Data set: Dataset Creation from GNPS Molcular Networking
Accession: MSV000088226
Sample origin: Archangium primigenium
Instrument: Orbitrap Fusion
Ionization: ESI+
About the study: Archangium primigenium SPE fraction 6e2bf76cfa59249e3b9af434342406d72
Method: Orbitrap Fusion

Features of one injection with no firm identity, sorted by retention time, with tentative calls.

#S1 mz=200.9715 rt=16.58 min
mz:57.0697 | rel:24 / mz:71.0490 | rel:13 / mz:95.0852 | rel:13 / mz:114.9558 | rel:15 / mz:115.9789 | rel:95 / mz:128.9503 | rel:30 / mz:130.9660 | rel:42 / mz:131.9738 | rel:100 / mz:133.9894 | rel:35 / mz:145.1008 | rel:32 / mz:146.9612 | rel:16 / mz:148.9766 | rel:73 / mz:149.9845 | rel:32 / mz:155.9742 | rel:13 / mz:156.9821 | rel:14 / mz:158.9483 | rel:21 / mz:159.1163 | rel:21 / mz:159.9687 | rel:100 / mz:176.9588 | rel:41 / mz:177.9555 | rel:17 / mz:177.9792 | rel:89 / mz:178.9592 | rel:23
Reads as inorganic or metal-containing ion.

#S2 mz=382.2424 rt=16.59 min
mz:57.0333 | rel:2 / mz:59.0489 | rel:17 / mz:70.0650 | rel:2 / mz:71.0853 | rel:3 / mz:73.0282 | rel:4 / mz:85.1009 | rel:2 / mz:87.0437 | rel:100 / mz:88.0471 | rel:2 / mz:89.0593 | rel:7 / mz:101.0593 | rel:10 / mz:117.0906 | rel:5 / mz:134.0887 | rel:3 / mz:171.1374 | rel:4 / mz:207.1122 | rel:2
Formula candidates: C17H36NO8+, score 0.51. If right, neutral C17H32O8, [M+NH4]+. Under C17H36NO8+: fragment formulas: 171.1374 C10H19O2+, 117.0906 C6H13O2+, 101.0593 C5H9O2+, 89.0593 C4H9O2+, 87.0437 C4H7O2+, 73.0282 C3H5O2+, 59.0489 C3H7O+.

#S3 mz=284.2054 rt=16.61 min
mz:57.0697 | rel:36 | annotation:C4H9+ / mz:59.0490 | rel:16 | annotation:C3H7O+ / mz:69.0696 | rel:21 | annotation:C5H9+ / mz:71.0489 | rel:17 | annotation:C4H7O+ / mz:73.0281 | rel:30 | annotation:C3H5O2+ / mz:81.0697 | rel:17 | annotation:C6H9+ / mz:89.0594 | rel:100 | annotation:C4H9O2+ (loss of C8H21NO4) / mz:99.0435 | rel:13 | annotation:C5H7O2+ (loss of C7H23NO4) / mz:107.0852 | rel:21 | annotation:C8H11+ (loss of C4H19NO6) / mz:109.1008 | rel:19 | annotation:C8H13+ (loss of C4H17NO6) / mz:121.1006 | rel:12 | annotation:C9H13+ (loss of C3H17NO6) / mz:123.1165 | rel:13 | annotation:C9H15+ (loss of C3H15NO6) / mz:125.0957 | rel:13 | annotation:C8H13O+ (loss of C4H17NO5) / mz:133.0855 | rel:80 | annotation:C6H13O3+ (loss of C6H17NO3) / mz:135.0800 | rel:13 | annotation:C9H11O+ (loss of C3H19NO5) / mz:143.1064 | rel:17 | annotation:C8H15O2+ (loss of C4H15NO4) / mz:177.1114 | rel:11 / mz:179.1061 | rel:14 / mz:207.1373 | rel:19 / mz:239.1486 | rel:63 | annotation:C10H23O6+ (loss of C2H7N) / mz:249.1481 | rel:14 / mz:262.0732 | rel:32
Tentative composition C12H30NO6+. This spectrum alone may not be enough to confirm it.

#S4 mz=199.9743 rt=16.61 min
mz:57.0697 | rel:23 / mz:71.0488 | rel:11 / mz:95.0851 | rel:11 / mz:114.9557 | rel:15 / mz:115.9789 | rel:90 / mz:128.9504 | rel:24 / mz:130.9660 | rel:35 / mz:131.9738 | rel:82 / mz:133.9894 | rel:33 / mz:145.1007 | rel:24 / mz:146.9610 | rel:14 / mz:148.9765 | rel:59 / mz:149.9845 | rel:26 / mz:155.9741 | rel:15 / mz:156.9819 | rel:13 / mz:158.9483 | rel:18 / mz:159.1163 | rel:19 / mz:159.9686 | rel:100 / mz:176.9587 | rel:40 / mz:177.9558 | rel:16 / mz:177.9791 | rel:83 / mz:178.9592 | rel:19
Reads as inorganic or metal-containing ion.

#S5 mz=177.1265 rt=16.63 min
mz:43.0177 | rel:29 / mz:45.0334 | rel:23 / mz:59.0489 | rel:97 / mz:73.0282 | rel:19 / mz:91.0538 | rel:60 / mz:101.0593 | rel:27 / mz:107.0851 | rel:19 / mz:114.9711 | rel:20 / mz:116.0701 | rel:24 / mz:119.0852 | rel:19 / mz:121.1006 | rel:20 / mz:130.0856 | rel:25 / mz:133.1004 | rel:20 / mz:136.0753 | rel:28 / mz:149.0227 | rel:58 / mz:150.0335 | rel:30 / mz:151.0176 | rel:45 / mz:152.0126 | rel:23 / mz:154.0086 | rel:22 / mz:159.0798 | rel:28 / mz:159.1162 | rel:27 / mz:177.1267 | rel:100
Ion C12H17O+, likely [M+H]+ of C12H16O; structure open.

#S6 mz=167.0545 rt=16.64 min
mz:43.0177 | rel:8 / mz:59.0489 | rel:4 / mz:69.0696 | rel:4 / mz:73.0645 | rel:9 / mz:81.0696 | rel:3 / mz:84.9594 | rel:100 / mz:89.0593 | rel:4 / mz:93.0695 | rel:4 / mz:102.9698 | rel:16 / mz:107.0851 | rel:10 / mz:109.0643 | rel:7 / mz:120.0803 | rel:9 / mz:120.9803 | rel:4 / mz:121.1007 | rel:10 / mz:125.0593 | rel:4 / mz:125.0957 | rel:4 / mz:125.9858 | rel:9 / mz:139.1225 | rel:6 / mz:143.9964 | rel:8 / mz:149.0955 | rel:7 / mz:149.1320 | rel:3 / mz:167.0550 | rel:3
By mass alone: 43.0177 C2H3O+.

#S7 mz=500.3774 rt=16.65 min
mz:57.0333 | rel:7 | annotation:C3H5O+ / mz:59.0489 | rel:100 | annotation:C3H7O+ / mz:60.0522 | rel:3 / mz:70.0650 | rel:4 / mz:73.0282 | rel:10 | annotation:C3H5O2+ / mz:80.0544 | rel:4 / mz:81.0695 | rel:3 / mz:81.9677 | rel:3 / mz:87.0437 | rel:10 | annotation:C4H7O2+ / mz:89.0593 | rel:24 | annotation:C4H9O2+ (piece *COC(C)CO) / mz:102.0669 | rel:5 / mz:109.1010 | rel:5 | annotation:C8H13+ / mz:115.0750 | rel:5 | annotation:C6H11O2+ / mz:117.0905 | rel:46 | annotation:C6H13O2+ / mz:119.0853 | rel:5 | annotation:C9H11+ / mz:133.0856 | rel:11 | annotation:C6H13O3+ / mz:175.1325 | rel:13 | annotation:C9H19O3+ / mz:233.1749 | rel:4 | annotation:C12H25O4+ / mz:259.1798 | rel:5 / mz:434.2426 | rel:4 / mz:463.1051 | rel:3 / mz:485.8844 | rel:4
[M+NH4]+ of C24H50O9, probably PPG (8), CC(O)COC(C)COC(C)COC(C)COC(C)COC(C)COC(C)COC(C)CO.
Structure candidates for C24H50O9 [M+NH4]+, most likely first: PPG (8), CC(O)COC(C)COC(C)COC(C)COC(C)COC(C)COC(C)COC(C)CO 0.76 | something else 0.24

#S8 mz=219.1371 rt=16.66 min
mz:73.0282 | rel:15 | annotation:C3H5O2+ (loss of C11H14) / mz:81.0695 | rel:13 | annotation:C6H9+ (loss of C8H10O2) / mz:87.0437 | rel:14 | annotation:C4H7O2+ (loss of C10H12) / mz:95.0488 | rel:36 | annotation:C6H7O+ (loss of C8H12O) / mz:95.0851 | rel:17 | annotation:C7H11+ (loss of C7H8O2) / mz:105.0443 | rel:28 / mz:105.0694 | rel:17 | annotation:C8H9+ (loss of C6H10O2) / mz:107.0851 | rel:16 | annotation:C8H11+ (loss of C6H8O2) / mz:109.1007 | rel:16 | annotation:C8H13+ (loss of C6H6O2) / mz:119.0851 | rel:14 | annotation:C9H11+ (loss of C5H8O2) / mz:121.1007 | rel:12 | annotation:C9H13+ (loss of C5H6O2) / mz:133.1007 | rel:13 | annotation:C10H13+ (loss of C4H6O2) / mz:135.0798 | rel:13 | annotation:C9H11O+ (loss of C5H8O) / mz:141.0000 | rel:100 / mz:145.1008 | rel:18 | annotation:C11H13+ (loss of C3H6O2) / mz:147.1164 | rel:14 | annotation:C11H15+ (loss of C3H4O2) / mz:159.1162 | rel:28 | annotation:C12H15+ (loss of C2H4O2) / mz:161.1319 | rel:41 | annotation:C12H17+ (loss of C2H2O2) / mz:163.1111 | rel:17 | annotation:C11H15O+ (loss of C3H4O) / mz:177.1267 | rel:13 | annotation:C12H17O+ (loss of C2H2O) / mz:201.1631 | rel:46 / mz:219.1374 | rel:18 | annotation:C14H19O2+ (precursor)
Ion C14H19O2+, likely [M+H]+ of C14H18O2; structure open.

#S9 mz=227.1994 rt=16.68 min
mz:57.0697 | rel:17 | annotation:C4H9+ (loss of C10H18O2) / mz:60.0442 | rel:9 / mz:69.0696 | rel:14 | annotation:C5H9+ (loss of C9H18O2) / mz:71.0852 | rel:10 | annotation:C5H11+ (loss of C9H16O2) / mz:81.0695 | rel:16 | annotation:C6H9+ (loss of C8H18O2) / mz:83.0851 | rel:25 | annotation:C6H11+ (loss of C8H16O2) / mz:85.0644 | rel:8 | annotation:C5H9O+ (loss of C9H18O) / mz:93.0696 | rel:8 | annotation:C7H9+ (loss of C7H18O2) / mz:95.0851 | rel:30 | annotation:C7H11+ (loss of C7H16O2) / mz:97.1008 | rel:12 | annotation:C7H13+ (loss of C7H14O2) / mz:100.1116 | rel:20 / mz:109.1007 | rel:31 | annotation:C8H13+ (loss of C6H14O2) / mz:121.1008 | rel:8 | annotation:C9H13+ (loss of C5H14O2) / mz:123.1164 | rel:9 | annotation:C9H15+ (loss of C5H12O2) / mz:133.1007 | rel:9 / mz:145.9532 | rel:9 / mz:155.0464 | rel:11 / mz:175.1477 | rel:18 | annotation:C13H19+ (loss of CH8O2) / mz:181.0965 | rel:100 / mz:183.0777 | rel:14 / mz:193.1579 | rel:12 | annotation:C13H21O+ (loss of CH6O) / mz:227.2000 | rel:51 | annotation:C14H27O2+ (precursor)
Ion C14H27O2+, likely [M+H]+ of C14H26O2; structure open.

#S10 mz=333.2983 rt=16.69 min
mz:57.0697 | rel:57 | annotation:C4H9+ / mz:59.0490 | rel:10 | annotation:C3H7O+ / mz:69.0697 | rel:5 | annotation:C5H9+ / mz:71.0853 | rel:68 | annotation:C5H11+ / mz:73.0282 | rel:25 | annotation:C3H5O2+ / mz:73.0646 | rel:5 | annotation:C4H9O+ / mz:83.0853 | rel:6 | annotation:C6H11+ / mz:85.1008 | rel:48 | annotation:C6H13+ / mz:87.0437 | rel:36 | annotation:C4H7O2+ / mz:89.0593 | rel:100 / mz:101.0592 | rel:5 | annotation:C5H9O2+ / mz:107.0698 | rel:8 | annotation:C4H11O3+ / mz:133.0854 | rel:32 / mz:151.0960 | rel:12 | annotation:C6H15O4+ (loss of C13H26) / mz:177.1115 | rel:4 / mz:195.1222 | rel:9 / mz:227.1998 | rel:30 / mz:228.2030 | rel:12 / mz:248.8999 | rel:4 / mz:288.8394 | rel:23 / mz:306.8486 | rel:15 / mz:311.8539 | rel:4
Tentatively 2-[2-(2-tridecoxyethoxy)ethoxy]ethanol, CCCCCCCCCCCCCOCCOCCOCCO or a related isomer (C19H40O4, [M+H]+). Likely class: Organooxygen compounds.
Structure candidates for C19H40O4 [M+H]+, most likely first: 2-[2-(2-tridecoxyethoxy)ethoxy]ethanol, CCCCCCCCCCCCCOCCOCCOCCO 0.37 | something else 0.63

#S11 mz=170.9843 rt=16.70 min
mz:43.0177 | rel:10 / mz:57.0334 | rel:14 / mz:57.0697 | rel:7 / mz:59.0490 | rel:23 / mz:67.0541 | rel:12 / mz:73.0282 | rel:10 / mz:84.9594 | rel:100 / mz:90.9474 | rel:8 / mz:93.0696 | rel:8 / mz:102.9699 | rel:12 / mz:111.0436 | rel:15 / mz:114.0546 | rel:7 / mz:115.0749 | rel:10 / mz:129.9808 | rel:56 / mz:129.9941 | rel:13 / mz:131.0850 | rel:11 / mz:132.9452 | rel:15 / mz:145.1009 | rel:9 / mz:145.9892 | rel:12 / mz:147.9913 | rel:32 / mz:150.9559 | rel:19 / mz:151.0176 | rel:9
By mass alone: 43.0177 C2H3O+.

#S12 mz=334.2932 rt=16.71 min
mz:57.0697 | rel:62 | annotation:C4H9+ / mz:59.0490 | rel:15 | annotation:C3H7O+ / mz:70.0649 | rel:4 / mz:71.0853 | rel:51 | annotation:C5H11+ / mz:73.0281 | rel:19 | annotation:C3H5O2+ / mz:73.0644 | rel:4 | annotation:C4H9O+ / mz:74.0962 | rel:4 / mz:83.0853 | rel:5 | annotation:C6H11+ / mz:85.1008 | rel:41 | annotation:C6H13+ / mz:87.0437 | rel:31 | annotation:C4H7O2+ / mz:89.0593 | rel:100 / mz:99.1166 | rel:4 / mz:107.0699 | rel:8 | annotation:C4H11O3+ / mz:109.1009 | rel:4 | annotation:C8H13+ / mz:133.0855 | rel:26 / mz:151.0959 | rel:12 | annotation:C6H15O4+ (loss of C12H25N) / mz:195.1224 | rel:6 / mz:227.1998 | rel:37 / mz:228.2032 | rel:13 / mz:288.8394 | rel:21 / mz:306.8493 | rel:10 / mz:311.8546 | rel:5
Tentative composition C18H40NO4+.
Structure candidates for C18H36O4 [M+NH4]+, most likely first: 2-[2-(2-dodec-1-enoxyethoxy)ethoxy]ethanol, CCCCCCCCCCC=COCCOCCOCCO 0.25 | something else 0.75

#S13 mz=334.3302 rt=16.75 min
mz:57.0697 | rel:44 | annotation:C4H9+ / mz:59.0489 | rel:12 | annotation:C3H7O+ / mz:69.0696 | rel:4 / mz:70.0649 | rel:4 / mz:71.0852 | rel:44 | annotation:C5H11+ / mz:73.0282 | rel:20 | annotation:C3H5O2+ / mz:81.0697 | rel:3 / mz:85.1008 | rel:38 | annotation:C6H13+ / mz:87.0437 | rel:32 | annotation:C4H7O2+ / mz:89.0593 | rel:100 / mz:95.0853 | rel:4 / mz:99.1163 | rel:5 | annotation:C7H15+ / mz:101.0592 | rel:3 / mz:107.0699 | rel:7 | annotation:C4H11O3+ / mz:107.0850 | rel:4 / mz:133.0855 | rel:31 / mz:151.0957 | rel:10 / mz:195.1221 | rel:8 / mz:227.1998 | rel:26 / mz:228.2032 | rel:9 / mz:288.8394 | rel:24 / mz:306.8497 | rel:14
Ion C19H44NO3+, likely [M+NH4]+ of C19H40O3; structure open.
Structure candidates for C19H40O3 [M+NH4]+, most likely first: 2-(2-pentadecoxyethoxy)ethanol, CCCCCCCCCCCCCCCOCCOCCO 0.46 | something else 0.54

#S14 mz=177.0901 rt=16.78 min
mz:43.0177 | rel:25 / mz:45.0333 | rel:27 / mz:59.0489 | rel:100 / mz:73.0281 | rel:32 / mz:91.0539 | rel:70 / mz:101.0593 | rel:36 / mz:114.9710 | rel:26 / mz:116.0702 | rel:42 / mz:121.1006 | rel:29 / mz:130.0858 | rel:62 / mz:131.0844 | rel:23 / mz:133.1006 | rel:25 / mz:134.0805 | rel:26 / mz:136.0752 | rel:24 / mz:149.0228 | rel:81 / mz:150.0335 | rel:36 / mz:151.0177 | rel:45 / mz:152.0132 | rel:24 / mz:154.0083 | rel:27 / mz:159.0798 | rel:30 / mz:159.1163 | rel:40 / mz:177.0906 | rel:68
Ion C11H13O2+, likely [M+H]+ of C11H12O2; structure open.

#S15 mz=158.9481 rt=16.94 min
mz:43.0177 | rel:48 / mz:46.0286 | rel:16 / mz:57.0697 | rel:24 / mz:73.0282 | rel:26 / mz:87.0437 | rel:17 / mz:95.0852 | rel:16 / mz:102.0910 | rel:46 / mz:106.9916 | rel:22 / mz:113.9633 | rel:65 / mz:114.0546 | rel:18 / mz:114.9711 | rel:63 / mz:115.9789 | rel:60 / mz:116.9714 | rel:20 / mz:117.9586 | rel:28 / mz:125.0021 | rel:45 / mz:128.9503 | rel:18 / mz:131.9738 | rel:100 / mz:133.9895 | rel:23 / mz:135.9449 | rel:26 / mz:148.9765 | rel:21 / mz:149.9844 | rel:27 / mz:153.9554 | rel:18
Reads as iron adduct ion (FeC2H3N2O3+).

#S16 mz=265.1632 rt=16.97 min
mz:57.0697 | rel:5 | annotation:C4H9+ / mz:59.0489 | rel:10 | annotation:C3H7O+ / mz:69.0696 | rel:5 | annotation:C5H9+ (loss of C7H16O6) / mz:71.0489 | rel:4 | annotation:C4H7O+ (loss of C8H18O5) / mz:73.0281 | rel:100 | annotation:C3H5O2+ (loss of C9H20O4) / mz:81.0696 | rel:5 | annotation:C6H9+ (loss of C6H16O6) / mz:87.0437 | rel:7 | annotation:C4H7O2+ (loss of C8H18O4) / mz:89.0593 | rel:54 | annotation:C4H9O2+ (loss of C8H16O4) / mz:97.0645 | rel:4 | annotation:C6H9O+ (loss of C6H16O5) / mz:98.9837 | rel:22 / mz:115.0749 | rel:5 | annotation:C6H11O2+ (loss of C6H14O4) / mz:125.0957 | rel:4 / mz:133.0854 | rel:26 | annotation:C6H13O3+ (loss of C6H12O3) / mz:135.0800 | rel:4 / mz:149.0957 | rel:4 / mz:161.0957 | rel:5 | annotation:C11H13O+ (loss of CH12O5) / mz:195.1223 | rel:18 | annotation:C8H19O5+ (loss of C4H6O) / mz:203.1420 | rel:5 / mz:207.1367 | rel:7 / mz:223.1171 | rel:4 | annotation:C9H19O6+ (loss of C3H6) / mz:231.1369 | rel:5 / mz:249.1477 | rel:9
Ion C12H25O6+, likely [M+H]+ of C12H24O6; structure open.

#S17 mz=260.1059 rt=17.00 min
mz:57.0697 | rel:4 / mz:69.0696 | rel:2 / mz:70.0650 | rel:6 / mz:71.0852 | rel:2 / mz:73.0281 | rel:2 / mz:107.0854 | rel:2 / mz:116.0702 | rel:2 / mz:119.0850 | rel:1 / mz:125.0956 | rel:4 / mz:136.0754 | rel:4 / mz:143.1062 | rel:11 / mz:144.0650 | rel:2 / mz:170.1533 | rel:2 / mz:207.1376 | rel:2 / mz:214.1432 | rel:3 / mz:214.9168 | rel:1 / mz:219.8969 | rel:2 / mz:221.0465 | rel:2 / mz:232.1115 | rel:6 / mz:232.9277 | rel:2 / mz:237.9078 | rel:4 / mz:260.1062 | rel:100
Mass differences fit CO to 232.1115. By mass alone: 144.0650 C6H10NO3+, 143.1062 C8H15O2+, 136.0754 C8H10NO+, 125.0956 C8H13O+, 119.0850 C9H11+, 116.0702 C5H10NO2+, 107.0854 C8H11+, 73.0281 C3H5O2+, 71.0852 C5H11+, 70.0650 C4H8N+, 69.0696 C5H9+, 57.0697 C4H9+.

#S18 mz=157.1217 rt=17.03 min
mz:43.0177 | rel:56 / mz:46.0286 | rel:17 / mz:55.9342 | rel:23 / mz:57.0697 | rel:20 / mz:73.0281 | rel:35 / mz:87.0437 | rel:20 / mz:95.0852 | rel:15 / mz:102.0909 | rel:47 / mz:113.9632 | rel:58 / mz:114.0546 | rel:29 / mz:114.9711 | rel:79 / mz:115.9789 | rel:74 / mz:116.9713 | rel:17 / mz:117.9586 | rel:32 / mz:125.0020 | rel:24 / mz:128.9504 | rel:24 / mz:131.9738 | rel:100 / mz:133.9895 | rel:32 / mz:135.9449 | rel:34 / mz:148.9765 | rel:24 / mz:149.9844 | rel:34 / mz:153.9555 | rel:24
Ion C9H17O2+, likely [M+H]+ of C9H16O2; structure open. Much of the strong signal is not assigned to this ion.

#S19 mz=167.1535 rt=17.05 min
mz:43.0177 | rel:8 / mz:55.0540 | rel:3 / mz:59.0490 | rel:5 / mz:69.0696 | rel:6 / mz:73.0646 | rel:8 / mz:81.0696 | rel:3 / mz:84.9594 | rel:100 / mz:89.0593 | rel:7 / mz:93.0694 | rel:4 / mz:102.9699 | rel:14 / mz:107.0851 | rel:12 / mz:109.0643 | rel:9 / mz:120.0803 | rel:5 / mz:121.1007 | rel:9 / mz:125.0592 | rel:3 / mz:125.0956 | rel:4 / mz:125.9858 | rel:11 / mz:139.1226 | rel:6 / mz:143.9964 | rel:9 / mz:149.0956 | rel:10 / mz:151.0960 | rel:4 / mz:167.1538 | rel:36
Tentative composition C10H19N2+. This spectrum alone may not be enough to confirm it. Much of the strong signal is not assigned to this ion.

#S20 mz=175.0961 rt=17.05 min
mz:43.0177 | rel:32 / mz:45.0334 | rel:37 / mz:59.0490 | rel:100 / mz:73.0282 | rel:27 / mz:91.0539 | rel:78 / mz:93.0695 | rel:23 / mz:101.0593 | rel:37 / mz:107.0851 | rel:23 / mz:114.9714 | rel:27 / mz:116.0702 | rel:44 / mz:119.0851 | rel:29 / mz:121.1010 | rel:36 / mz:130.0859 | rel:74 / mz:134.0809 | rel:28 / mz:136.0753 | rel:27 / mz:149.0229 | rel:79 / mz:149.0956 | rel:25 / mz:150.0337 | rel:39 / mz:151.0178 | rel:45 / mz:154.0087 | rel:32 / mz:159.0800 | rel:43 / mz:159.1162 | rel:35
Ion C8H15O4+, likely [M+H]+ of C8H14O4; structure open. Much of the strong signal is not assigned to this ion.

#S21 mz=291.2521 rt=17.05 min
mz:57.0697 | rel:37 | annotation:C4H9+ / mz:58.0732 | rel:3 / mz:59.0489 | rel:8 | annotation:C3H7O+ / mz:71.0853 | rel:40 | annotation:C5H11+ / mz:72.0887 | rel:3 / mz:73.0282 | rel:6 | annotation:C3H5O2+ / mz:83.0853 | rel:3 / mz:85.1009 | rel:31 | annotation:C6H13+ / mz:87.0438 | rel:4 | annotation:C4H7O2+ / mz:89.0594 | rel:100 / mz:99.1166 | rel:4 / mz:101.0592 | rel:7 | annotation:C5H9O2+ (loss of C11H26O2) / mz:107.0699 | rel:40 | annotation:C4H11O3+ (loss of C12H24O) / mz:133.0856 | rel:13 / mz:144.0651 | rel:3 / mz:144.1015 | rel:5 / mz:151.0961 | rel:14 | annotation:C6H15O4+ (loss of C10H20) / mz:203.9023 | rel:3 / mz:205.0742 | rel:3 / mz:245.1057 | rel:4 / mz:250.9426 | rel:3 / mz:263.1157 | rel:9
Tentatively 2-[2-(2-decoxyethoxy)ethoxy]ethanol, CCCCCCCCCCOCCOCCOCCO or a related isomer (C16H34O4, [M+H]+).
Structure candidates for C16H34O4 [M+H]+, most likely first: 2-[2-(2-decoxyethoxy)ethoxy]ethanol, CCCCCCCCCCOCCOCCOCCO 0.55 | 2-[2-(2-decan-2-yloxyethoxy)ethoxy]ethanol, CCCCCCCCC(C)OCCOCCOCCO 0.04 | something else 0.41

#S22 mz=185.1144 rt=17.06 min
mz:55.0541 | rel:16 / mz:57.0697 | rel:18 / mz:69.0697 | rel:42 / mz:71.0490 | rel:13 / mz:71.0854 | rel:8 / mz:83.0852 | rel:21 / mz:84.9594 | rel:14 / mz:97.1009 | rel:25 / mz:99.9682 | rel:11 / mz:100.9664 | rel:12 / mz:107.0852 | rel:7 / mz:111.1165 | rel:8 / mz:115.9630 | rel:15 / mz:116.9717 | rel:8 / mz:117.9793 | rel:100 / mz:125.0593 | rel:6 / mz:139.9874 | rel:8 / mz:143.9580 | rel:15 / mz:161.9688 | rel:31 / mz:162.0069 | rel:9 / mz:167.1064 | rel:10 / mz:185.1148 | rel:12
By mass alone: 125.0593 C7H9O2+, 71.0854 C5H11+, 57.0697 C4H9+.
